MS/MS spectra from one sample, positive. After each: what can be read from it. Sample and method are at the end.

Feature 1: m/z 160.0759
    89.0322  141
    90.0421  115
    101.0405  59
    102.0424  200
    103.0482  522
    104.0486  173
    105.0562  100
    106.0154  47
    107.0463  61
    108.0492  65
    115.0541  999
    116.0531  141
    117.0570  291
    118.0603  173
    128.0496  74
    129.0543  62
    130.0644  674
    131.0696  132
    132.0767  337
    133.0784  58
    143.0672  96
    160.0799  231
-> Likely formula C10H9NO ([M+H]+, ion C10H10NO+). RT 2.1 min.

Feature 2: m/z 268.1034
    96.0810  51 C6H10N+
    107.0524  209
    108.0454  760 C6H6NO+
    109.0470  133
    110.0649  82
    111.0604  58
    119.0348  201
    124.0689  81
    126.0480  117
    128.0445  41 C4H6N3O2+
    134.0662  50
    136.0597  999
    137.0511  141
    138.0481  53
    252.0891  47
    266.1365  94
    268.1037  186 C10H14N5O4+ precursor
-> [M+H]+ of C10H13N5O4; a weak lead is Adenosine, Nc1ncnc2c1ncn2C1OC(CO)C(O)C1O or something close to it. Likely class: Purine nucleosides. RT 2.1 min.
Possible structures for C10H13N5O4 [M+H]+ (probability): Adenosine, Nc1ncnc2c1ncn2C1OC(CO)C(O)C1O: 10%; 2-(hydroxymethyl)-5-(2-imino-1H-purin-9-yl)oxolane-3,4-diol, N=c1nc2c(c[nH]1)ncn2C1OC(CO)C(O)C1O: 6%; other: 84%

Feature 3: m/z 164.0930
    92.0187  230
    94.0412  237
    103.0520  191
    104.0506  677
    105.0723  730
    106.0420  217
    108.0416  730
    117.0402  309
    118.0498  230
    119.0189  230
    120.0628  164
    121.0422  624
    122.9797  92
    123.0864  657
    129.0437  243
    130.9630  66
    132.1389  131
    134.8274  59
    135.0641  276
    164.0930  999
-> Tentative composition C7H10N5+. This scan alone may not settle the call. Much of the strong signal is not assigned to this ion. RT 2.1 min.

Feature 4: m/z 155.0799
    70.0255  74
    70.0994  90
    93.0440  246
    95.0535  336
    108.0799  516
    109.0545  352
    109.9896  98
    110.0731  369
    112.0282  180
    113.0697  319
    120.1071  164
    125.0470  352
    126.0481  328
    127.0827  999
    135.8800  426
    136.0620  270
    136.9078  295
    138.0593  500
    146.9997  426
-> Tentative composition C7H11N2O2+. This scan alone may not settle the call. RT 2.1 min.

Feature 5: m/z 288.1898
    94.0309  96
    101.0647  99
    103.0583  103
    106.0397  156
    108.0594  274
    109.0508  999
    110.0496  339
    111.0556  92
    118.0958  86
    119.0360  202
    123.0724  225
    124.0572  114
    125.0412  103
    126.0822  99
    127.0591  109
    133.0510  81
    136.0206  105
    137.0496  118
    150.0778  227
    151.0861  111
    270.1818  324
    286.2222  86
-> Precursor loses H2O to 270.1818. Low-mass fragments fit 118.0958 C4H12N3O+. RT 2.6 min.

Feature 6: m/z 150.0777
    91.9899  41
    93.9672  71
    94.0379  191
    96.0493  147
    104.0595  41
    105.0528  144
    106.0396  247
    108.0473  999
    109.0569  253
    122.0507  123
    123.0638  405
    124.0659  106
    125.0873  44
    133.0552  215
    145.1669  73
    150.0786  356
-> The ion is C6H8N5+. Much of the strong signal is not assigned to this ion. RT 2.7 min.

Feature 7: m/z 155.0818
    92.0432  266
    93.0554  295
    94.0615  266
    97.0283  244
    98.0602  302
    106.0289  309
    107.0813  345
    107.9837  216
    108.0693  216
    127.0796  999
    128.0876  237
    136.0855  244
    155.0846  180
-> Tentative composition C7H11N2O2+. This scan alone may not settle the call. Much of the strong signal is not assigned to this ion. RT 2.9 min.

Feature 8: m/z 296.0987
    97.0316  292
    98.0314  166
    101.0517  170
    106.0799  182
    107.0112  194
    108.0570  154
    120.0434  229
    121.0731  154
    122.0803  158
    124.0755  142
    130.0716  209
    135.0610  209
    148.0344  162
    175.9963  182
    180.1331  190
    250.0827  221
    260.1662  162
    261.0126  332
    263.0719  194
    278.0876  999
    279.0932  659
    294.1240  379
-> Precursor loses H2O to 278.0876. Low-mass fragments fit 122.0803 C4H12NO3+. RT 2.9 min.

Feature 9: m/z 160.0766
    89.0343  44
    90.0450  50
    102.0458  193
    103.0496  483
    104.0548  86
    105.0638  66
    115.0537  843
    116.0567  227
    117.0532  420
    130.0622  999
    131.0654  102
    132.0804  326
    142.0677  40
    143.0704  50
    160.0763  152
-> Tentative composition C10H10NO+. This scan alone may not settle the call. RT 3.4 min.

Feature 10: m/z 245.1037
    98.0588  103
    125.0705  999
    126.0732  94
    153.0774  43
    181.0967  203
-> Ranked ion formulas (unconfirmed): C11H18ClN2O2+ (74% of fragment height). RT 3.4 min.

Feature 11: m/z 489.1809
    125.0703  999 C6H9N2O+
    126.0716  69
    153.1068  62
    181.1007  563
    245.0980  144
-> Tentative composition C20H33N4O6S2+. RT 3.7 min.
Possible structures for C10H16N2O3S [2M+H]+ (probability): Cyclo(L-Pro-OMet), C[S+]([O-])CCC1NC(=O)C2CCCN2C1=O: 30%; other: 70%

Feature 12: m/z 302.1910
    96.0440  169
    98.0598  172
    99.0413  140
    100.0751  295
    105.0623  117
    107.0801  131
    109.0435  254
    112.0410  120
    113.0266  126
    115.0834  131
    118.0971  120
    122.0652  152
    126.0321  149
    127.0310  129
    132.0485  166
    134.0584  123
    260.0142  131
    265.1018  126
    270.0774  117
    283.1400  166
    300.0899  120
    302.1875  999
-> Low-mass fragments fit 118.0971 C4H12N3O+. RT 3.8 min.

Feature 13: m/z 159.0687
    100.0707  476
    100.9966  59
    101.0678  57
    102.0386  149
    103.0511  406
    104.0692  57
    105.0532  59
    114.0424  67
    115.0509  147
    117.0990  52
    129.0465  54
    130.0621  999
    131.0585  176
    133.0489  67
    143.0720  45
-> Not annotated. RT 4.1 min.

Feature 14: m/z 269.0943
    91.0503  477 C2H7N2O2+
    94.0553  544
    95.0460  433
    98.0565  466
    103.0520  477 C8H7+
    107.0476  500 C7H7O+
    108.0534  655
    109.0738  333 C6H9N2+
    113.0271  433
    114.0643  633
    115.0288  455
    122.0669  366
    123.0019  455 C5H3N2S+
    125.0953  600 C8H13O+
    126.0515  433
    130.0590  466
    134.0602  500 C8H8NO+
    139.0784  422
    144.0455  577
    176.0631  433
    252.0187  477
    267.1134  999
-> Tentative composition C12H17N2O3S+. RT 4.1 min.
Possible structures for C12H16N2O3S [M+H]+ (probability): tolpyrramide, Cc1ccc(S(=O)(=O)NC(=O)N2CCCC2)cc1: 46%; other: 54%

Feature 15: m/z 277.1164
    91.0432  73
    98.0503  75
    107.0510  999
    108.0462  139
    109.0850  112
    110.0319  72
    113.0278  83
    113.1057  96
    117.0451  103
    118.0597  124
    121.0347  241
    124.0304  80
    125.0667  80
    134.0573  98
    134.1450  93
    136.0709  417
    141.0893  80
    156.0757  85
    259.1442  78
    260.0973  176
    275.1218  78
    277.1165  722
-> Likely formula C14H16N2O4 ([M+H]+, ion C14H17N2O4+). Much of the strong signal is not assigned to this ion. RT 4.3 min.

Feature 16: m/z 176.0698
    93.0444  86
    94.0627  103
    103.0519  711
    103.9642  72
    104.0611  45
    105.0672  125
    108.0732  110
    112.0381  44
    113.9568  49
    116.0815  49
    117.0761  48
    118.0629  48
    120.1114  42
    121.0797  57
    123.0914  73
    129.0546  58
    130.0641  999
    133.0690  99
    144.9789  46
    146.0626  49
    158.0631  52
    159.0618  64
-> Likely formula C10H9NO2 ([M+H]+, ion C10H10NO2+). Much of the strong signal is not assigned to this ion. RT 4.3 min.

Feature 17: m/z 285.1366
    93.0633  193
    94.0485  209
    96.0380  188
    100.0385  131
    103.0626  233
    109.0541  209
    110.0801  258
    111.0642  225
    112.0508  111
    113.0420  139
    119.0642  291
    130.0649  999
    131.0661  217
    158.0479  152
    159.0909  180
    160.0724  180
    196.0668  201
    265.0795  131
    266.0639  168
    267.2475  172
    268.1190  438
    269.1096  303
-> Tentative composition C15H17N4O2+. This scan alone may not settle the call. RT 4.4 min.

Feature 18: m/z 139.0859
    93.0392  59
    94.0617  71
    96.0583  80
    97.0802  59
    107.0574  97
    108.0630  206
    109.0734  427
    119.0582  54
    120.0595  94
    121.0752  999 C7H9N2+
    122.0798  111
-> Likely formula C7H10N2O ([M+H]+, ion C7H11N2O+). This scan alone may not settle the call. RT 4.5 min.
Possible structures for C7H10N2O [M+H]+ (probability): 2-(3-methylpyrazin-2-yl)ethanol, Cc1nccnc1CCO: 14%; other: 86%

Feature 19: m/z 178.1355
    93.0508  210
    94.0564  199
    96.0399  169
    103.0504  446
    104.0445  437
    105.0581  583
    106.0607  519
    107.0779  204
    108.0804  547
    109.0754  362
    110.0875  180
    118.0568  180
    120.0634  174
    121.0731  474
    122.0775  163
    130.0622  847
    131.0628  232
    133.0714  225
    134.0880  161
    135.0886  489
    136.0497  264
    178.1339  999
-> No annotation. RT 4.6 min.

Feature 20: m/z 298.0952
    94.0675  145
    97.0605  93
    103.0150  103 C2H3N2O3+
    108.0422  95
    109.0713  88
    118.0695  99 C5H12NS+
    119.0325  564
    121.0611  82 C3H9N2O3+
    122.0648  79
    123.0264  75 C7H7S+
    124.0400  130 C6H6NO2+
    136.0596  999 C5H6N5+
    137.0516  145
    146.0669  117
    155.0590  81
    266.1147  77
    267.1345  79
    271.1383  81
    279.1534  99
    281.1024  154
    294.1042  73
    296.1312  216
-> Likely formula C11H15N5O3S ([M+H]+, ion C11H16N5O3S+). This scan alone may not settle the call. RT 4.6 min.
Possible structures for C11H15N5O3S [M+H]+ (probability): 5'-methylthioadenosine, CSCC1OC(n2cnc3c(N)ncnc32)C(O)C1O: 29%; other: 71%

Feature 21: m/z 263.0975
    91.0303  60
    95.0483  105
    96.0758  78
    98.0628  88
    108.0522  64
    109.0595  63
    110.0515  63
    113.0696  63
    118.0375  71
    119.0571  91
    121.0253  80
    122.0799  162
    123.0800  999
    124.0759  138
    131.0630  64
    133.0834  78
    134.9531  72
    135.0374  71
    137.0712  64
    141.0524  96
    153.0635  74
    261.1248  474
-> Precursor loses C2H8NO4P to 122.0799. Low-mass fragments fit 122.0799 C4H12NO3+. RT 4.9 min.

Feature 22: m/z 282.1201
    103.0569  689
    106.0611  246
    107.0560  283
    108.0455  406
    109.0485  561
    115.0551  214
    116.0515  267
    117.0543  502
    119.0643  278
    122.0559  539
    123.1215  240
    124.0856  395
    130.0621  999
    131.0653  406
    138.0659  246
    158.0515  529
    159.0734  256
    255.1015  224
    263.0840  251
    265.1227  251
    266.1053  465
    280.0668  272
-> Tentative composition C16H16N3O2+. This scan alone may not settle the call. RT 4.9 min.

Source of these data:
Sample origin: Bacillus axarquiensis
Instrument: micrOTOF-Q II
Study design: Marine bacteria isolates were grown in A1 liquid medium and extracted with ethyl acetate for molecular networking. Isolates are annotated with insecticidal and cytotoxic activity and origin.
Insecticidal activity class: C
Extract: ethyl acetate
Material: bacterial culture extract
Method: C18 reverse phase, ESI positive, micrOTOF-Q II
Medium: A1 liquid medium
Dataset: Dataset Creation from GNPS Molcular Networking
